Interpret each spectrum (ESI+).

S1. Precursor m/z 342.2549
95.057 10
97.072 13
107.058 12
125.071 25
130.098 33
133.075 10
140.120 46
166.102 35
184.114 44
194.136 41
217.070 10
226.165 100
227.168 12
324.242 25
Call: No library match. No formula scored well. By mass alone: 130.098 C5H12N3O+, 125.071 C6H9N2O+. Retention time: 236 s.

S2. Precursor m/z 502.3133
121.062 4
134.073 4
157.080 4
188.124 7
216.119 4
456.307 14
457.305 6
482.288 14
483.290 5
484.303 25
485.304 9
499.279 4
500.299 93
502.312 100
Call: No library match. No formula scored well. Mass differences fit H2O to 484.303, CH2O2 to 456.307. Retention time: 181 s.

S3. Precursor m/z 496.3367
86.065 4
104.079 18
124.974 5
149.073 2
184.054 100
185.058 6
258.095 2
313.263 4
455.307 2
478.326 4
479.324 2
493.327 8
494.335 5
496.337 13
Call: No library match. Formula candidates: C30H46N3OS+ (43% of fragment height). Retention time: 302 s.

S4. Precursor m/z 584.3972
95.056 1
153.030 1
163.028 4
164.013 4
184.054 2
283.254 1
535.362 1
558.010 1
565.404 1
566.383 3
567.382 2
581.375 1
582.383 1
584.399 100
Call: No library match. No formula scored well. Retention time: 346 s.

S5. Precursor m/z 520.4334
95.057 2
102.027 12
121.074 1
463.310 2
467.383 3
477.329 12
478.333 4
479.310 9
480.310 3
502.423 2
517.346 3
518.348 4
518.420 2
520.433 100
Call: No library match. No formula scored well. Mass differences fit H2O to 502.423. Retention time: 363 s.

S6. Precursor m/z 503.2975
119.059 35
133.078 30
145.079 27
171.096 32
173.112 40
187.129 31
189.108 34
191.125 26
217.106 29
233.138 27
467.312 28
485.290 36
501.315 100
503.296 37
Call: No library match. No formula scored well. Retention time: 224 s.

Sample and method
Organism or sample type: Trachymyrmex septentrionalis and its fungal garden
MS platform: impact HD
Sample: latitude and longitude as deposited: 39.87 N, 74.53 W; material: fungus garden; extract: dichloromethane:methanol 2:1
Title: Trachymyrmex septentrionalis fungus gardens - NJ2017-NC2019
